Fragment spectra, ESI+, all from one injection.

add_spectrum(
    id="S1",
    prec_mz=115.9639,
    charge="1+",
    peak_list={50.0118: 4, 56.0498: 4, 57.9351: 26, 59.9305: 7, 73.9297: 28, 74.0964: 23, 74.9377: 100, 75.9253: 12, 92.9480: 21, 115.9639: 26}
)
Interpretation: Reads as inorganic or metal-containing ion. (p = 0.80). Eluted at 10.7 min.

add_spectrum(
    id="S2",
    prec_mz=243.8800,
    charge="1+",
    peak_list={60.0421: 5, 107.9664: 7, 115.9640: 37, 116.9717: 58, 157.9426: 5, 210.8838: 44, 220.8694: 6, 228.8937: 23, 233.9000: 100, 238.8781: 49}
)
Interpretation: Reads as inorganic or metal-containing ion. (p = 0.80). Eluted at 10.7 min.

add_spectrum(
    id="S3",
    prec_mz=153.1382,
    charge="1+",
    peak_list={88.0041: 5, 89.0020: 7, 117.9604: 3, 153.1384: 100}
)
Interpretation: Best ion formula, uncertain: C9H17N2+. A better scan would help confirm this. Eluted at 10.7 min.

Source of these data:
Sample origin: Mus musculus
Instrument: Q Exactive
Preparation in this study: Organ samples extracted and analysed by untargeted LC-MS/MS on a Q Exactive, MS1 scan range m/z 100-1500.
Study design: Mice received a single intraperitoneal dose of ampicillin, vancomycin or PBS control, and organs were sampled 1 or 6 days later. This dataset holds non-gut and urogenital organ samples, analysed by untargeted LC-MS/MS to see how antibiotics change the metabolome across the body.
Sample metadata: material: lung; sex: female
Dataset: ABX 3D Mouse Plates 22-28
Accession: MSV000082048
